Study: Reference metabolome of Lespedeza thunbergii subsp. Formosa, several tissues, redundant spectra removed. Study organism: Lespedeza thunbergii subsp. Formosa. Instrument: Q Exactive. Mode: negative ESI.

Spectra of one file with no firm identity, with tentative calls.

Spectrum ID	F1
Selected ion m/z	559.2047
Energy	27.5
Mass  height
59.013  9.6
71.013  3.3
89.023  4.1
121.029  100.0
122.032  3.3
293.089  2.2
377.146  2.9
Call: Tentative formulas, best first: C26H31N4O10-, score 0.11. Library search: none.

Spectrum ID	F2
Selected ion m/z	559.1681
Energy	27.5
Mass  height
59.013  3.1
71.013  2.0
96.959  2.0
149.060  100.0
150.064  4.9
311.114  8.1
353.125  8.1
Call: Tentative formulas, best first: C25H27N4O11-, score 0.14. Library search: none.

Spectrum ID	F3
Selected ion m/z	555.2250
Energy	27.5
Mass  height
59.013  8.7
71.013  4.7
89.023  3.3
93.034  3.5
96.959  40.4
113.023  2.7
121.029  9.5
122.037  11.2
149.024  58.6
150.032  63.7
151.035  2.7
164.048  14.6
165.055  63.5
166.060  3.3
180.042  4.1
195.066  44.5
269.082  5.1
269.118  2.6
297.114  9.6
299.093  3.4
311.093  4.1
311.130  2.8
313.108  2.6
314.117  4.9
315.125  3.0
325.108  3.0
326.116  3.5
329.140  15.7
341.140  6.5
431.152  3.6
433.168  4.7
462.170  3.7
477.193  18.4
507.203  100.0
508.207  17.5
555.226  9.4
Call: Tentatively COc1cc(C(O)C(CO)Oc2ccc(C3Oc4c(OC)cc(CCCO)cc4C3CO)cc2OC)ccc1O or a related isomer (C30H36O10, [M-H]-). (p = 0.52).
Structure candidates for C30H36O10 [M-H]-, most likely first: COc1cc(C(O)C(CO)Oc2ccc(C3Oc4c(OC)cc(CCCO)cc4C3CO)cc2OC)ccc1O (33%) | COc1cc(CC2COC(c3ccc(OC(CO)C(O)c4ccc(O)c(OC)c4)c(OC)c3)C2CO)ccc1O (9%) | COc1cc(C(O)C(CO)Oc2ccc(C3c4cc(O)c(OC)cc4CC(CO)C3CO)cc2OC)ccc1O (4%) | not listed (54%)
Annotated peaks: 555.226 = C30H35O10- (precursor) | 507.203 = C29H31O8- | 477.193 = C28H29O7- | 433.168 = C26H25O6- | 341.140 = C20H21O5- | 329.140 = C19H21O5- | 311.093 = C18H15O5- | 297.114 = C18H17O4- | 269.082 = C16H13O4- | 195.066 = C10H11O4- | 165.055 = C9H9O3- | 164.048 = C9H8O3-• | 150.032 = C8H6O3-• | 149.024 = C8H5O3- | 122.037 = C7H6O2-• | 121.029 = C7H5O2-

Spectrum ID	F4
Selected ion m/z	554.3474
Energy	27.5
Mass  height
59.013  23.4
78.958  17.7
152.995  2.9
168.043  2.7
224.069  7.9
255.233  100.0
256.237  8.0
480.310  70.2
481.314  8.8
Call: Likely the lipid LPC 16:0 (C24H50NO7P, [M+CH3COO]-). (p = 0.76).
Annotated peaks: 480.310 = C23H47NO7P- | 255.233 = C16H31O2- | 224.069 = C7H15NO5P-

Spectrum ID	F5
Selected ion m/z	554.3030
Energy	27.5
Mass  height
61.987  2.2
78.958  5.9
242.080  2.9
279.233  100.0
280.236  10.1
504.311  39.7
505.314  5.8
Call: Likely the lipid LPC 18:2 (C26H50NO7P, [M+Cl]-). (p = 0.71).
Annotated peaks: 279.233 = C18H31O2-

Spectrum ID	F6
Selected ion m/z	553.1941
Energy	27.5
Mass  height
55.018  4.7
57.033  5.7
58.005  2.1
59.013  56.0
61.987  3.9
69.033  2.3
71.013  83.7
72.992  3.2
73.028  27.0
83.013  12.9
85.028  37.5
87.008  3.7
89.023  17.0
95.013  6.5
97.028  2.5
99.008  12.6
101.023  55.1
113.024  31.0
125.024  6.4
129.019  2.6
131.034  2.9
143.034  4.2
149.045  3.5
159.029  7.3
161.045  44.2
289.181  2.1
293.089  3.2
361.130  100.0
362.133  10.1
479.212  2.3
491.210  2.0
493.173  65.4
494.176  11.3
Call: Neutral losses: C2H4O2 to 493.173. Tentative formulas, best first: C27H29N4O9-, score 0.13. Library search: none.

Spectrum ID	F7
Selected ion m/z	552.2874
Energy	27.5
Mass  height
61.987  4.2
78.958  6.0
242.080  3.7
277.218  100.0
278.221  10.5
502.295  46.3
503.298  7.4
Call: Tentatively the lipid LPC 18:3 (C26H48NO7P, [M+Cl]-). (p = 0.60).
Annotated peaks: 277.218 = C18H29O2-

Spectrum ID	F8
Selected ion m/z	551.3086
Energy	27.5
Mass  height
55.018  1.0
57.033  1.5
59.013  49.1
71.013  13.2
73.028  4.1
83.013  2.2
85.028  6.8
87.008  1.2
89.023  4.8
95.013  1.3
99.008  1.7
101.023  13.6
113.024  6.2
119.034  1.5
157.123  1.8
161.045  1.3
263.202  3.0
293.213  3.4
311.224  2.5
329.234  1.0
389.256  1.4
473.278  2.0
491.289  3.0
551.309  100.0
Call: Ion formula probably C26H47O12-. This spectrum alone may not be enough to confirm it.

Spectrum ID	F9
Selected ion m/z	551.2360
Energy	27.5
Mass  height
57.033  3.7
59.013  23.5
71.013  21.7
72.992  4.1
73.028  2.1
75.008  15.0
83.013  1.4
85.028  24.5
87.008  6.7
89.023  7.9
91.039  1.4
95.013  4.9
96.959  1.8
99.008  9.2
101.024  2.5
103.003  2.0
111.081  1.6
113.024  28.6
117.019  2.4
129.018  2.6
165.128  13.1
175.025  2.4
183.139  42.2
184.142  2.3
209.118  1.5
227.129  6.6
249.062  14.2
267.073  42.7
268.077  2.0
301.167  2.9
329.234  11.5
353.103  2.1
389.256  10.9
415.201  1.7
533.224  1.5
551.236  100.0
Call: Tentative formulas, best first: C25H35N4O10-, score 0.09. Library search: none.

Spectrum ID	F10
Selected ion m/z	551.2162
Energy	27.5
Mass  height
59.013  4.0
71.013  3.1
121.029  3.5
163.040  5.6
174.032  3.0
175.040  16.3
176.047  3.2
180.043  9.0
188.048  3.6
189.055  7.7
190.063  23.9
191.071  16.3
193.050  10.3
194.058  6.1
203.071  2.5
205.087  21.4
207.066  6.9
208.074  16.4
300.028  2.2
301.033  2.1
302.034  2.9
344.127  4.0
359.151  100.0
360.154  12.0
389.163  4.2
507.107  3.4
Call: Tentatively COc1cc(CC2COC(c3cc(OC)c(OC4OC(CO)C(O)C(O)C4O)c(OC)c3)C2CO)ccc1O or a related isomer (C27H36O12, [M-H]-). (p = 0.51).
Annotated peaks: 359.151 = C20H23O6- | 208.074 = C11H12O4-• | 207.066 = C11H11O4- | 205.087 = C12H13O3- | 193.050 = C10H9O4- | 191.071 = C11H11O3- | 190.063 = C11H10O3-• | 189.055 = C11H9O3- | 175.040 = C10H7O3- | 163.040 = C9H7O3-

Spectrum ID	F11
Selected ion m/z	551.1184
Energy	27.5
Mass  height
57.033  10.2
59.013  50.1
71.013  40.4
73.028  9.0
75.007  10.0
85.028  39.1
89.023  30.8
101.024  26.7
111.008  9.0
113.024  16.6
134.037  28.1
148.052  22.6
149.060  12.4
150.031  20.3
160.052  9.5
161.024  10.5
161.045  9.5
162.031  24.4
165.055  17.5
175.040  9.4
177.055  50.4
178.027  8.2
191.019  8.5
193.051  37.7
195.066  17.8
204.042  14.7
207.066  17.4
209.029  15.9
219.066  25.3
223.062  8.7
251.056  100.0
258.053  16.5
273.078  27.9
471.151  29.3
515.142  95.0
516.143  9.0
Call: Neutral losses: HCl to 515.142. Fragments with one fitting formula: 150.031 C6H4N3O2-. No formula scored well. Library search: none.

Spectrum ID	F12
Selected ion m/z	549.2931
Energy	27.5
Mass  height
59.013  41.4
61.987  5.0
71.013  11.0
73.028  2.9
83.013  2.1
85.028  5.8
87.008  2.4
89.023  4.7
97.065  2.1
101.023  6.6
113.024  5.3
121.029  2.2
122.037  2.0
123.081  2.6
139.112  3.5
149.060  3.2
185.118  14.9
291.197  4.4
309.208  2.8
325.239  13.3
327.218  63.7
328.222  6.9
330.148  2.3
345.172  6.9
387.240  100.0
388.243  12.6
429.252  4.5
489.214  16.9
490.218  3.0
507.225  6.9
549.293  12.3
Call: Neutral losses: C6H10O5 to 387.240. Tentative formulas, best first: C27H41N4O8-, score 0.12. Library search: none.

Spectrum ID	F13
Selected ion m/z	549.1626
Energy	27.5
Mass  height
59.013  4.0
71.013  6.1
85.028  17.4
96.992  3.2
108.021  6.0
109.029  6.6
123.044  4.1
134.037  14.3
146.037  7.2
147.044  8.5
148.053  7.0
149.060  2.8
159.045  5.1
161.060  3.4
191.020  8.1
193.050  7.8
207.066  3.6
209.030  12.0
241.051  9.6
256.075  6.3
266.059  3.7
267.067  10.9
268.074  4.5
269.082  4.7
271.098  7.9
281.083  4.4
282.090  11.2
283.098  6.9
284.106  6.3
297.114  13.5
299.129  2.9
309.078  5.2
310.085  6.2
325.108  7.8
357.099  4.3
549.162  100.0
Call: The ion is C26H29O13-. (p = 0.94).
Annotated peaks: 549.162 = C26H29O13- (precursor) | 357.099 = C19H17O7- | 325.108 = C19H17O5- | 310.085 = C18H14O5-• | 309.078 = C18H13O5- | 299.129 = C18H19O4- | 297.114 = C18H17O4- | 284.106 = C17H16O4-• | 283.098 = C17H15O4- | 282.090 = C17H14O4-• | 281.083 = C17H13O4- | 271.098 = C16H15O4- | 269.082 = C16H13O4- | 268.074 = C16H12O4-• | 267.067 = C16H11O4- | 266.059 = C16H10O4-• | 256.075 = C15H12O4-• | 241.051 = C14H9O4- | 209.030 = C6H9O8- | 207.066 = C11H11O4- | 193.050 = C10H9O4- | 191.020 = C6H7O7- | 161.060 = C10H9O2- | 159.045 = C10H7O2- | 149.060 = C9H9O2- | 148.053 = C9H8O2-• | 147.044 = C9H7O2- | 146.037 = C9H6O2-• | 134.037 = C8H6O2-• | 123.044 = C7H7O2- | 109.029 = C6H5O2-

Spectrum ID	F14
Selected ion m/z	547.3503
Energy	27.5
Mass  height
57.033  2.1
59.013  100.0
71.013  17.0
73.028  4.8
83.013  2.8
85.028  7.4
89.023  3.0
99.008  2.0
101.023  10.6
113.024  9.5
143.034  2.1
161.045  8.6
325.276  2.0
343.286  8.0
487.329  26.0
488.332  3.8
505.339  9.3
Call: Neutral losses: C2H4O2 to 487.329. Tentative formulas, best first: C29H47N4O6-, score 0.16. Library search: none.

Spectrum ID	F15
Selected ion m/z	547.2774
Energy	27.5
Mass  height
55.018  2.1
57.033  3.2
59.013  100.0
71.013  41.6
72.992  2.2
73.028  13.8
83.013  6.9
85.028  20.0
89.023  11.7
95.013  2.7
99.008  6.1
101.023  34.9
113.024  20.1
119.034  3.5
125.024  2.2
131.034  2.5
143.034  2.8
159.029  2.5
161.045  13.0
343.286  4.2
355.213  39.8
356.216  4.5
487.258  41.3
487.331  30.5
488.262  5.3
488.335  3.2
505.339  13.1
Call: Neutral losses: C2H4O2 to 487.258. Tentative formulas, best first: C27H39N4O8-, score 0.11. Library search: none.

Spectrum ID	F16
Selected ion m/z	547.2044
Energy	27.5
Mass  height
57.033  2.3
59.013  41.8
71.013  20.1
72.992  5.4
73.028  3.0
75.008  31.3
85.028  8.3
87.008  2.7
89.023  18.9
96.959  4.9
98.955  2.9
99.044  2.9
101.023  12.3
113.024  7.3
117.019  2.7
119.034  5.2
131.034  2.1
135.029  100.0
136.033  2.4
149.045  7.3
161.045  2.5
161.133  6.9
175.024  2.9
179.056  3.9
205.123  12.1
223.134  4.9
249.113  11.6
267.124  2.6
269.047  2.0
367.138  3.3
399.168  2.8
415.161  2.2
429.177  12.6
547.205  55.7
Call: Fragments with one fitting formula: 161.133 C12H17-. Tentative formulas, best first: C25H31N4O10-, score 0.09. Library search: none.
